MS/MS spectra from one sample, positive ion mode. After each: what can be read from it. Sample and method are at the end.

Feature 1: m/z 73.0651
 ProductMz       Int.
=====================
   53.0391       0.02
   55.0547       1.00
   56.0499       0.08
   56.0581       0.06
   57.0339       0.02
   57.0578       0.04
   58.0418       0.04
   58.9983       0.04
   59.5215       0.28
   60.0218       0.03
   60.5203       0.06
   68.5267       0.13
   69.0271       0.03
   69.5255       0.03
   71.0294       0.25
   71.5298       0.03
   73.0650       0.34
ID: Ion C4H9O+, likely [M+H]+ of C4H8O; structure open. Class: Organooxygen compounds. RT = 0.8 min.
Candidates for C4H8O [M+H]+, with the chance of each: 2-methylpropanal, CC(C)C=O: 39% | Butanone, CCC(C)=O: 11% | not listed: 50%
Peak assignments: m/z 55.0547 C4H7+ (loss of H2O) | m/z 73.0650 C4H9O+ precursor

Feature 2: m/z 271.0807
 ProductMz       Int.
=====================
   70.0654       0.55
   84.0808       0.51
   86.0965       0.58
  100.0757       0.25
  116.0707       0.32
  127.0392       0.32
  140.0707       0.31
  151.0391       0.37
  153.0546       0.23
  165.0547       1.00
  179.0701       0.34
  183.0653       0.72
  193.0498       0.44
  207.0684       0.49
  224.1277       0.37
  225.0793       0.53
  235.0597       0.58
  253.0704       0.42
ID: Precursor loses H2O to 253.0704, 2 H2O to 235.0597. By mass alone: 116.0707 C5H10NO2+, 84.0808 C5H10N+, 70.0654 C4H8N+. Often a marker: 84.0808 (lysine or pipecolate immonium), 70.0654 (proline immonium); isomers are possible. Ranked ion formulas (unconfirmed): C6H16N4O6P+ (score 0.11, explains 84%). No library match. RT = 1.0 min

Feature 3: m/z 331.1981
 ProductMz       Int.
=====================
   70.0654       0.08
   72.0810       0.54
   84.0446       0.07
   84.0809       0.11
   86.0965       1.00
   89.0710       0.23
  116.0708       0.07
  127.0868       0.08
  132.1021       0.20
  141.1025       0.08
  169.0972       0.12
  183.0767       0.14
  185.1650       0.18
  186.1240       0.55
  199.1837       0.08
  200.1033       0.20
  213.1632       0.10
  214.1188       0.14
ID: Tentatively Asn-Val-Val, CC(C)C(NC(=O)C(NC(=O)C(N)CC(N)=O)C(C)C)C(=O)O or a related isomer (C14H26N4O5, [M+H]+). Class: Polypeptides. RT = 0.9 min.
Candidates for C14H26N4O5 [M+H]+, with the chance of each: Asn-Val-Val, CC(C)C(NC(=O)C(NC(=O)C(N)CC(N)=O)C(C)C)C(=O)O: 37% | not listed: 63%
Peak assignments: m/z 70.0654 C4H8N+ | m/z 72.0810 C4H10N+ | m/z 84.0446 C4H6NO+ | m/z 84.0809 C5H10N+ | m/z 86.0965 C5H12N+ | m/z 89.0710 C3H9N2O+ | m/z 116.0708 C5H10NO2+ | m/z 127.0868 C6H11N2O+ | m/z 132.1021 C6H14NO2+ (loss of C8H13N3O3) | m/z 141.1025 C7H13N2O+ (loss of C7H14N2O4) | m/z 169.0972 C8H13N2O2+ (loss of C6H14N2O3) | m/z 183.0767 C8H11N2O3+ (loss of C6H16N2O2) | m/z 185.1650 C10H21N2O+ (loss of C4H6N2O4) | m/z 186.1240 C8H16N3O2+ (loss of C6H11NO3) | m/z 200.1033 C8H14N3O3+ (loss of C6H13NO2) | m/z 214.1188 C9H16N3O3+ (loss of C5H11NO2)

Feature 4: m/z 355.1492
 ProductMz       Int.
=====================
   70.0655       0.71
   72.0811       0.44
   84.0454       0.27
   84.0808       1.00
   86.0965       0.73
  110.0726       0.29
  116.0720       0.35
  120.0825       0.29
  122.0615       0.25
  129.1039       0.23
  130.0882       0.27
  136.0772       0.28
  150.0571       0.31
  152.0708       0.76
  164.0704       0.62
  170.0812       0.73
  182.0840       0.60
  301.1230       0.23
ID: Best ion formula, uncertain: C16H23N2O7+. This scan alone may not settle the call. RT = 0.9 min.
Peak assignments: m/z 70.0655 C4H8N+ | m/z 72.0811 C4H10N+ | m/z 84.0454 C4H6NO+ | m/z 84.0808 C5H10N+ | m/z 86.0965 C5H12N+ | m/z 116.0720 C5H10NO2+ | m/z 122.0615 C7H8NO+ | m/z 136.0772 C8H10NO+ | m/z 152.0708 C8H10NO2+ | m/z 164.0704 C9H10NO2+ (loss of C7H13NO5) | m/z 170.0812 C8H12NO3+ (loss of C8H11NO4)

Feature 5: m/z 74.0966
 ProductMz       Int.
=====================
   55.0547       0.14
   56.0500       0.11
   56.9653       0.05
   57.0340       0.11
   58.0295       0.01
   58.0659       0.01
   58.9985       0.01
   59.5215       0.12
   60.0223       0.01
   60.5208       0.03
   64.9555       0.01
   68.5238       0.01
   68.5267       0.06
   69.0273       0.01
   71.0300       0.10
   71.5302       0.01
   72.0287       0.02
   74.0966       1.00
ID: Best ion formula, uncertain: C4H12N+. RT = 1.0 min

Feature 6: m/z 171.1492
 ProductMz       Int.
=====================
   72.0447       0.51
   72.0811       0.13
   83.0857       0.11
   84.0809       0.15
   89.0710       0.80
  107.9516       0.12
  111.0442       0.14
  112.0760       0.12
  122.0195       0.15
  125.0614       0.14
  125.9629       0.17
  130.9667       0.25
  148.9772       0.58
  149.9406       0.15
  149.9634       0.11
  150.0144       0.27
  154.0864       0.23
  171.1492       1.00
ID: Tentatively 3-Cyclohexyl-1,1-dimethylurea, CN(C)C(=O)NC1CCCCC1 or a related isomer (C9H18N2O, [M+H]+). RT = 1.0 min

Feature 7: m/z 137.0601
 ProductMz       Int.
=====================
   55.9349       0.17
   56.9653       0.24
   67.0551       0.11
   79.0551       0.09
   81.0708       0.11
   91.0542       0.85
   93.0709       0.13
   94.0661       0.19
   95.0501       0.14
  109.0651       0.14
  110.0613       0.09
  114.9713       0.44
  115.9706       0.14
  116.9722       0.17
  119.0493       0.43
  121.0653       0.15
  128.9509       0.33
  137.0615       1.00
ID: Ion C8H9O2+, likely [M+H]+ of C8H8O2; structure open. RT = 0.9 min.
Candidates for C8H8O2 [M+H]+, with the chance of each: Phenylacetic acid, O=C(O)Cc1ccccc1: 10% | 2'-Hydroxyacetophenone, CC(=O)c1ccccc1O: 9% | 3,4-Dihydroxystyrene, C=Cc1ccc(O)c(O)c1: 3% | not listed: 78%
Peak assignments: m/z 67.0551 C5H7+ (loss of C3H2O2) | m/z 79.0551 C6H7+ (loss of C2H2O2) | m/z 81.0708 C6H9+ (loss of C2O2) | m/z 91.0542 C7H7+ (loss of CH2O2) | m/z 93.0709 C7H9+ (loss of CO2) | m/z 95.0501 C6H7O+ (loss of C2H2O) | m/z 109.0651 C7H9O+ (loss of CO) | m/z 119.0493 C8H7O+ (loss of H2O) | m/z 137.0615 C8H9O2+ precursor

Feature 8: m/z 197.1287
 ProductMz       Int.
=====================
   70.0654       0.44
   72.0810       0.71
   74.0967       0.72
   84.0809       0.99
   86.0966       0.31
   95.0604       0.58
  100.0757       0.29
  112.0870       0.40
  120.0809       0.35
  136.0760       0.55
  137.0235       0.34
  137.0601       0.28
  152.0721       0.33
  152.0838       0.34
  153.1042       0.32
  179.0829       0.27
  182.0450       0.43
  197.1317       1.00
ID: Precursor loses C2H7N to 152.0721. Ranked ion formulas (unconfirmed): C10H17N2O2+ (score 0.68, explains 78%). Assuming C10H17N2O2+: fragments: 152.0721 C8H10NO2+, 137.0601 C8H9O2+, 136.0760 C8H10NO+, 120.0809 C8H10N+, 100.0757 C5H10NO+, 95.0604 C5H7N2+, 86.0966 C5H12N+, 84.0809 C5H10N+, 74.0967 C4H12N+, 72.0810 C4H10N+, 70.0654 C4H8N+. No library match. RT = 0.8 min

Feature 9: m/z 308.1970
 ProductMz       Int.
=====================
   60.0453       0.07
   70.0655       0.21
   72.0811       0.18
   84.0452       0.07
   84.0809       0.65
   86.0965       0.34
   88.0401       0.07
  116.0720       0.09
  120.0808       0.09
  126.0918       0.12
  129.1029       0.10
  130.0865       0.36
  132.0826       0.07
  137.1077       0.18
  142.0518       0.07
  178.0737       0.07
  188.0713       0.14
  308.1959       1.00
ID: Ion C16H26N3O3+, likely [M+H]+ of C16H25N3O3; structure open. RT = 0.9 min.
Peak assignments: m/z 60.0453 C2H6NO+ | m/z 70.0655 C4H8N+ | m/z 72.0811 C4H10N+ | m/z 84.0452 C4H6NO+ | m/z 84.0809 C5H10N+ | m/z 86.0965 C5H12N+ | m/z 88.0401 C3H6NO2+ | m/z 116.0720 C5H10NO2+ (loss of C11H16N2O) | m/z 120.0808 C8H10N+ (loss of C8H16N2O3) | m/z 126.0918 C7H12NO+ (loss of C9H14N2O2) | m/z 129.1029 C6H13N2O+ (loss of C10H13NO2) | m/z 130.0865 C6H12NO2+ (loss of C10H14N2O) | m/z 137.1077 C8H13N2+ (loss of C8H13NO3) | m/z 308.1959 C16H26N3O3+ precursor

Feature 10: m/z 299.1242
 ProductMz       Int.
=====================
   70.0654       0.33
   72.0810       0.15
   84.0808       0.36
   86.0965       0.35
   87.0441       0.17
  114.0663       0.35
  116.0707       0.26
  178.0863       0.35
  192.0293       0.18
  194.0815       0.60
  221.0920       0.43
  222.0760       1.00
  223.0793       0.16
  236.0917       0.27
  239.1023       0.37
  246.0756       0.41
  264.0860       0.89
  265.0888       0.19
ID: Best ion formula, uncertain: C13H19N2O6+. This scan alone may not settle the call. RT = 1.0 min.
Candidates for C13H15NO6 [M+NH4]+, with the chance of each: O=C(O)CCc1cc(O)c2n(c1=O)C(C(=O)O)CCC2: 10% | not listed: 90%
Peak assignments: m/z 70.0654 C4H8N+ | m/z 72.0810 C4H10N+ | m/z 84.0808 C5H10N+ | m/z 86.0965 C5H12N+ | m/z 87.0441 C4H7O2+ | m/z 116.0707 C5H10NO2+ (loss of C8H9NO4) | m/z 178.0863 C10H12NO2+ (loss of C3H7NO4) | m/z 194.0815 C10H12NO3+ (loss of C3H7NO3) | m/z 221.0920 C11H13N2O3+ (loss of C2H6O3) | m/z 222.0760 C11H12NO4+ (loss of C2H7NO2) | m/z 236.0917 C12H14NO4+ (loss of CH5NO2) | m/z 239.1023 C11H15N2O4+ (loss of C2H4O2) | m/z 246.0756 C13H12NO4+ (loss of 2 H2O + NH3) | m/z 264.0860 C13H14NO5+ (loss of H2O + NH3)

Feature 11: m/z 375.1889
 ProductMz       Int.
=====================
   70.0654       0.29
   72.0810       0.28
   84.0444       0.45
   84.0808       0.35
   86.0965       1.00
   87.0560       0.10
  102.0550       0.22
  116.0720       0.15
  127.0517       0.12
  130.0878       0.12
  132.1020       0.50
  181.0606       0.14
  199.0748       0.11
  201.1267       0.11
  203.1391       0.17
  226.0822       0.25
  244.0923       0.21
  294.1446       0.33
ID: Tentatively Asn-Glu-Ile, CCC(C)C(NC(=O)C(CCC(=O)O)NC(=O)C(N)CC(N)=O)C(=O)O or a related isomer (C15H26N4O7, [M+H]+). RT = 0.9 min.
Candidates for C15H26N4O7 [M+H]+, with the chance of each: Asn-Glu-Ile, CCC(C)C(NC(=O)C(CCC(=O)O)NC(=O)C(N)CC(N)=O)C(=O)O: 34% | Asn-Glu-Leu, CC(C)CC(NC(=O)C(CCC(=O)O)NC(=O)C(N)CC(N)=O)C(=O)O: 3% | not listed: 63%
Peak assignments: m/z 70.0654 C4H8N+ | m/z 72.0810 C4H10N+ | m/z 84.0444 C4H6NO+ | m/z 84.0808 C5H10N+ | m/z 86.0965 C5H12N+ | m/z 87.0560 C3H7N2O+ | m/z 102.0550 C4H8NO2+ | m/z 116.0720 C5H10NO2+ | m/z 127.0517 C5H7N2O2+ | m/z 130.0878 C6H12NO2+ | m/z 132.1020 C6H14NO2+ | m/z 181.0606 C8H9N2O3+ (loss of C7H18N2O4) | m/z 199.0748 C13H11O2+ (loss of C2H16N4O5) | m/z 203.1391 C9H19N2O3+ (loss of C6H8N2O4) | m/z 226.0822 C9H12N3O4+ (loss of C6H15NO3) | m/z 244.0923 C9H14N3O5+ (loss of C6H13NO2) | m/z 294.1446 C14H20N3O4+ (loss of CH7NO3)

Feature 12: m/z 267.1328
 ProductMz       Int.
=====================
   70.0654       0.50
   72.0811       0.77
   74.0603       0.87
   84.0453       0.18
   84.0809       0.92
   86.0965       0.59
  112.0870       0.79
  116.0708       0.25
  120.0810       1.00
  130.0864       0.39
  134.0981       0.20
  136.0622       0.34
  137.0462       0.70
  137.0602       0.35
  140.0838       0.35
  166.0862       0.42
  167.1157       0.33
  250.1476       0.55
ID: Ranked ion formulas (unconfirmed): C13H19N2O4+ (score 0.73, explains 84%). If right, neutral C13H18N2O4, [M+H]+. Assuming C13H19N2O4+: assigned ions: 166.0862 C9H12NO2+, 137.0602 C8H9O2+, 130.0864 C6H12NO2+, 120.0810 C8H10N+, 116.0708 C5H10NO2+, 86.0965 C5H12N+, 84.0809 C5H10N+, 84.0453 C4H6NO+, 74.0603 C3H8NO+, 72.0811 C4H10N+, 70.0654 C4H8N+. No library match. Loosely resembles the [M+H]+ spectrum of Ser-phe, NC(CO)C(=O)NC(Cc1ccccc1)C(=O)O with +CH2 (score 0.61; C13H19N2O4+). RT = 0.9 min

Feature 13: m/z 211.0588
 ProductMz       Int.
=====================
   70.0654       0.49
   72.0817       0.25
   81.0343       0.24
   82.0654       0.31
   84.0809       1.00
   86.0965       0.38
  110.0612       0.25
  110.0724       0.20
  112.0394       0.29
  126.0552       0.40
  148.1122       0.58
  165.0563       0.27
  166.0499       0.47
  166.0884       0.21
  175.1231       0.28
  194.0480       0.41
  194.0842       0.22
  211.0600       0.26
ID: No formula scored well. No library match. RT = 1.0 min

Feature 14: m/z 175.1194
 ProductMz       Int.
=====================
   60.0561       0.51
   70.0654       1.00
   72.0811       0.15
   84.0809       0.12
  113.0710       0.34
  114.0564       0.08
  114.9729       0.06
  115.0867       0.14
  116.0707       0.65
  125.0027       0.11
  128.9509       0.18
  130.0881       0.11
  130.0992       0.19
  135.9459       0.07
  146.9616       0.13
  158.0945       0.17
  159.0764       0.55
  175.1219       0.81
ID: Precursor loses CH3NO to 130.0992. By mass alone: 116.0707 C5H10NO2+, 115.0867 C5H11N2O+, 114.0564 C5H8NO2+, 113.0710 C5H9N2O+, 84.0809 C5H10N+, 72.0811 C4H10N+, 70.0654 C4H8N+. Often a marker: 70.0654 (proline immonium); isomers are possible. No formula scored well. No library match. RT = 0.8 min

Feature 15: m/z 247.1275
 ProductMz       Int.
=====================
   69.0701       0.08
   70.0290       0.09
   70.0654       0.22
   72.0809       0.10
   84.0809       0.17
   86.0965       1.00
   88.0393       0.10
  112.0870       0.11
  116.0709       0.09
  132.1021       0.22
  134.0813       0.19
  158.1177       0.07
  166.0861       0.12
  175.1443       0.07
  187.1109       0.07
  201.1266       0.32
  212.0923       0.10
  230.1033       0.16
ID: Ion C10H19N2O5+, likely [M+H]+ of C10H18N2O5; structure open. RT = 0.9 min.
Candidates for C10H18N2O5 [M+H]+, with the chance of each: Asp-Ile, CCC(C)C(NC(=O)C(N)CC(=O)O)C(=O)O: 30% | aspartylleucine, CC(C)CC(NC(=O)C(N)CC(=O)O)C(=O)O: 18% | not listed: 52%
Peak assignments: m/z 69.0701 C5H9+ (loss of C5H10N2O5) | m/z 70.0290 C3H4NO+ (loss of C7H15NO4) | m/z 70.0654 C4H8N+ (loss of C6H11NO5) | m/z 72.0809 C4H10N+ (loss of C6H9NO5) | m/z 84.0809 C5H10N+ (loss of C5H9NO5) | m/z 86.0965 C5H12N+ (loss of C5H7NO5) | m/z 88.0393 C3H6NO2+ (loss of C7H13NO3) | m/z 116.0709 C5H10NO2+ (loss of C5H9NO3) | m/z 132.1021 C6H14NO2+ (loss of C4H5NO3) | m/z 134.0813 C5H12NO3+ (loss of C5H7NO2) | m/z 158.1177 C8H16NO2+ (loss of C2H3NO3) | m/z 166.0861 C9H12NO2+ (loss of CH7NO3) | m/z 175.1443 C8H19N2O2+ (loss of C2O3) | m/z 212.0923 C10H14NO4+ (loss of H2O + NH3) | m/z 230.1033 C10H16NO5+ (loss of NH3)

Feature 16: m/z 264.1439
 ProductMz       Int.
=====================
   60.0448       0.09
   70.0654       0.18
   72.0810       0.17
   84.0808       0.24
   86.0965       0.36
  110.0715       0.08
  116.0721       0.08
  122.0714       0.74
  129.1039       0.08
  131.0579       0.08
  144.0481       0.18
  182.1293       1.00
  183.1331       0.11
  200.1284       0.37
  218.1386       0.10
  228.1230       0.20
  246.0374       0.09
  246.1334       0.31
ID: Best ion formula, uncertain: C11H22NO6+. RT = 0.8 min.
Peak assignments: m/z 60.0448 C2H6NO+ | m/z 70.0654 C4H8N+ (loss of C7H14O6) | m/z 72.0810 C4H10N+ (loss of C7H12O6) | m/z 84.0808 C5H10N+ (loss of C6H12O6) | m/z 86.0965 C5H12N+ (loss of C6H10O6) | m/z 116.0721 C5H10NO2+ (loss of C6H12O4) | m/z 200.1284 C10H18NO3+ (loss of CH2O2 + H2O) | m/z 218.1386 C10H20NO4+ (loss of CH2O2) | m/z 228.1230 C11H18NO4+ (loss of 2 H2O) | m/z 246.1334 C11H20NO5+ (loss of H2O)

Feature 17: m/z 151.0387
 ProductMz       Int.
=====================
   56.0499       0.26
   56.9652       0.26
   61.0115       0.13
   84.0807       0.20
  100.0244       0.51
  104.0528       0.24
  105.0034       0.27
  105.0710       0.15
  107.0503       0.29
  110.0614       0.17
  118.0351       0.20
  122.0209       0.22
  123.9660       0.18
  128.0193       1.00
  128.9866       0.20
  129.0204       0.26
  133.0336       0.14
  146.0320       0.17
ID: By mass alone: 84.0807 C5H10N+. Often a marker: 84.0807 (lysine or pipecolate immonium); isomers are possible. No formula scored well. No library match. RT = 0.9 min

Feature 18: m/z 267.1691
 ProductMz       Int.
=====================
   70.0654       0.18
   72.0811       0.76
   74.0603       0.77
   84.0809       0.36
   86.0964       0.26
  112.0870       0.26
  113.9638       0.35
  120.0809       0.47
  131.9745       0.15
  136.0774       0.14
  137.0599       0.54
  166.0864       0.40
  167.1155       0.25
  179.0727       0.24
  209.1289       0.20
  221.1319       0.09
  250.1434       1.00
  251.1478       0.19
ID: Precursor loses NH3 to 250.1434. Ranked ion formulas (unconfirmed): C14H23N2O3+ (score 0.67, explains 69%); C12H24N2NaO3+ (score 0.17, explains 78%). Assuming C14H23N2O3+: peaks explained: 250.1434 C14H20NO3+, 209.1289 C11H17N2O2+, 166.0864 C9H12NO2+, 137.0599 C8H9O2+, 120.0809 C8H10N+, 86.0964 C5H12N+, 84.0809 C5H10N+, 74.0603 C3H8NO+, 72.0811 C4H10N+, 70.0654 C4H8N+. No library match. RT = 1.0 min

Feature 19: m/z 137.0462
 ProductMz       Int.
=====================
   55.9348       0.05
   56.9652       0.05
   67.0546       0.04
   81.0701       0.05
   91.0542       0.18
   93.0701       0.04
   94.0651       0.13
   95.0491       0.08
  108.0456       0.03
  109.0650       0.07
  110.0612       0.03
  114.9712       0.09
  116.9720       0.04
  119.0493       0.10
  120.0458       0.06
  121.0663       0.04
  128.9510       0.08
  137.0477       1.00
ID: By mass alone: 67.0546 C5H7+. No formula scored well. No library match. RT = 0.9 min

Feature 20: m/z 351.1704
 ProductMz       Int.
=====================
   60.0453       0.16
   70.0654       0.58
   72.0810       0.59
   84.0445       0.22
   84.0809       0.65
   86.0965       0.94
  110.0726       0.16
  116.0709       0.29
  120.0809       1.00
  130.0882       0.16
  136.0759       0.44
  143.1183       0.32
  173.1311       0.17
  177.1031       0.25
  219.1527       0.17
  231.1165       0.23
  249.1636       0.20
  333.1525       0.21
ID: Best ion formula, uncertain: C16H23N4O5+. RT = 1.0 min.
Candidates for C16H22N4O5 [M+H]+, with the chance of each: Gly-Gln-Phe, NCC(=O)NC(CCC(N)=O)C(=O)NC(Cc1ccccc1)C(=O)O: 10% | not listed: 90%
Peak assignments: m/z 60.0453 C2H6NO+ | m/z 70.0654 C4H8N+ | m/z 72.0810 C4H10N+ | m/z 84.0445 C4H6NO+ | m/z 84.0809 C5H10N+ | m/z 86.0965 C5H12N+ | m/z 116.0709 C5H10NO2+ | m/z 120.0809 C8H10N+ | m/z 136.0759 C8H10NO+ | m/z 143.1183 C7H15N2O+ | m/z 173.1311 C13H17+ (loss of C3H6N4O5) | m/z 177.1031 C10H13N2O+ (loss of C6H10N2O4)

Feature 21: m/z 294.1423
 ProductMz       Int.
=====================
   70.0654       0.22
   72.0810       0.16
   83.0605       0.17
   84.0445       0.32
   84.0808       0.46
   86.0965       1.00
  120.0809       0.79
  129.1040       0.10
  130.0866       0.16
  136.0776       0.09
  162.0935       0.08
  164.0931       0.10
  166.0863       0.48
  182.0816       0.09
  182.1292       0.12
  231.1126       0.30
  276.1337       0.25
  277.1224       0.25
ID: Best ion formula, uncertain: C14H20N3O4+. This scan alone may not settle the call. RT = 1.1 min.
Candidates for C14H19N3O4 [M+H]+, with the chance of each: Gln-Phe, NC(=O)CCC(N)C(=O)NC(Cc1ccccc1)C(=O)O: 38% | not listed: 62%
Peak assignments: m/z 70.0654 C4H8N+ | m/z 72.0810 C4H10N+ | m/z 83.0605 C4H7N2+ | m/z 84.0445 C4H6NO+ | m/z 84.0808 C5H10N+ | m/z 86.0965 C5H12N+ | m/z 120.0809 C8H10N+ (loss of C6H10N2O4) | m/z 130.0866 C6H12NO2+ (loss of C8H8N2O2) | m/z 164.0931 C6H14NO4+ (loss of C8H6N2) | m/z 166.0863 C9H12NO2+ (loss of C5H8N2O2) | m/z 182.0816 C9H12NO3+ (loss of C5H8N2O) | m/z 182.1292 C9H16N3O+ (loss of C5H4O3) | m/z 231.1126 C13H15N2O2+ (loss of CH5NO2) | m/z 276.1337 C14H18N3O3+ (loss of H2O)

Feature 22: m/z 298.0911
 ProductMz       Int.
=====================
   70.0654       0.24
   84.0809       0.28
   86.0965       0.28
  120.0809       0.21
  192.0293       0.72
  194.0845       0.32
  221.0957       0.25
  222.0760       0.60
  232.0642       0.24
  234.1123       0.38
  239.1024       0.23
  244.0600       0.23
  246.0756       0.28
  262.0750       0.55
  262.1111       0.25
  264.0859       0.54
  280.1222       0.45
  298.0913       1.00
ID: Precursor loses 3 H2O to 244.0600. By mass alone: 120.0809 C8H10N+, 86.0965 C5H12N+, 84.0809 C5H10N+, 70.0654 C4H8N+. Often a marker: 120.0809 (phenylalanine immonium), 86.0965 (leucine or isoleucine immonium), 84.0809 (lysine or pipecolate immonium); isomers are possible. No formula scored well. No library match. RT = 0.9 min

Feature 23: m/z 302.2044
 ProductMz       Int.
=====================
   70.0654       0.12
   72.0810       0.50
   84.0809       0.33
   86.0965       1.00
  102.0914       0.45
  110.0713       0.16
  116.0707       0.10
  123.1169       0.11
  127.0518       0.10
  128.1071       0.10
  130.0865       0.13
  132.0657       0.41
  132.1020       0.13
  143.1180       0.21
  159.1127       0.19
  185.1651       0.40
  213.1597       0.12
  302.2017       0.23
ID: Ion C14H28N3O4+, likely [M+H]+ of C14H27N3O4; structure open. This scan alone may not settle the call. RT = 0.8 min.
Peak assignments: m/z 70.0654 C4H8N+ | m/z 72.0810 C4H10N+ | m/z 84.0809 C5H10N+ | m/z 86.0965 C5H12N+ | m/z 102.0914 C5H12NO+ | m/z 110.0713 C5H8N3+ (loss of C9H20O4) | m/z 116.0707 C5H10NO2+ (loss of C9H18N2O2) | m/z 123.1169 C9H15+ (loss of C5H13N3O4) | m/z 127.0518 C5H7N2O2+ (loss of C9H21NO2) | m/z 128.1071 C7H14NO+ (loss of C7H14N2O3) | m/z 130.0865 C6H12NO2+ (loss of C8H16N2O2) | m/z 132.0657 C5H10NO3+ (loss of C9H18N2O) | m/z 132.1020 C6H14NO2+ (loss of C8H14N2O2) | m/z 143.1180 C7H15N2O+ (loss of C7H13NO3) | m/z 159.1127 C7H15N2O2+ (loss of C7H13NO2) | m/z 185.1651 C10H21N2O+ (loss of C4H7NO3) | m/z 213.1597 C11H21N2O2+ (loss of C3H7NO2)

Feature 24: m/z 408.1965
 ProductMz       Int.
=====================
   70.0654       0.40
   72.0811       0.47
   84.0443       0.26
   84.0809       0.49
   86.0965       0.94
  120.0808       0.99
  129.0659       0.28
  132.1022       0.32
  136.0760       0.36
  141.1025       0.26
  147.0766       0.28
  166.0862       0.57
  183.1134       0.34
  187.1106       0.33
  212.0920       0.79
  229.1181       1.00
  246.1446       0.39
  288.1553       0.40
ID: Ion C16H30N3O9+, likely [M+H]+ of C16H29N3O9; structure open. RT = 1.0 min.
Peak assignments: m/z 70.0654 C4H8N+ | m/z 72.0811 C4H10N+ | m/z 84.0443 C4H6NO+ | m/z 84.0809 C5H10N+ | m/z 86.0965 C5H12N+ | m/z 120.0808 C8H10N+ | m/z 129.0659 C5H9N2O2+ | m/z 132.1022 C6H14NO2+ | m/z 136.0760 C8H10NO+ | m/z 141.1025 C7H13N2O+ | m/z 147.0766 C5H11N2O3+ | m/z 166.0862 C9H12NO2+ | m/z 183.1134 C9H15N2O2+ | m/z 212.0920 C10H14NO4+ (loss of C6H16N2O5) | m/z 229.1181 C10H17N2O4+ (loss of C6H13NO5) | m/z 246.1446 C10H20N3O4+ (loss of C6H10O5) | m/z 288.1553 C12H22N3O5+ (loss of C4H8O4)

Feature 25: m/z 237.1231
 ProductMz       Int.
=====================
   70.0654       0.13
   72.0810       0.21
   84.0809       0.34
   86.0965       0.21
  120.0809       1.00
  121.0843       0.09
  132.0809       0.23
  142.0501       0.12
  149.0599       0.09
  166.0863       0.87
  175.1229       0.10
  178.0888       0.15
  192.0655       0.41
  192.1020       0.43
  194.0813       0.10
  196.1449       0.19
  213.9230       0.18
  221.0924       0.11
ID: Ion C12H17N2O3+, likely [M+H]+ of C12H16N2O3; structure open. This scan alone may not settle the call. RT = 1.0 min.
Peak assignments: m/z 70.0654 C4H8N+ (loss of C8H9NO3) | m/z 72.0810 C4H10N+ (loss of C8H7NO3) | m/z 84.0809 C5H10N+ (loss of C7H7NO3) | m/z 86.0965 C5H12N+ (loss of C7H5NO3) | m/z 120.0809 C8H10N+ (loss of C4H7NO3) | m/z 132.0809 C9H10N+ (loss of C3H7NO3) | m/z 142.0501 C6H8NO3+ (loss of C6H9N) | m/z 149.0599 C9H9O2+ (loss of C3H8N2O) | m/z 166.0863 C9H12NO2+ (loss of C3H5NO) | m/z 175.1229 C11H15N2+ (loss of CH2O3) | m/z 192.0655 C10H10NO3+ (loss of C2H7N) | m/z 192.1020 C11H14NO2+ (loss of CH3NO) | m/z 194.0813 C10H12NO3+ (loss of C2H5N) | m/z 221.0924 C11H13N2O3+ (loss of CH4)

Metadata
Source: Mus musculus
Acquired on: Q-Exactive
Preparation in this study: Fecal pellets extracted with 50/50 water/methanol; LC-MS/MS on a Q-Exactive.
Sample metadata: material: feces; cage: 1; time: collection 1; dose: 8 weeks; extract: 50/50 water/methanol; latitude and longitude as deposited: 32.84 N, 117.26 W; medium: high-fat diet; treatment: intermittent hypoxia (IHH); genotype: LDLR knockout; setting: In chamber
Dataset: Mouse Fecal Metabolites
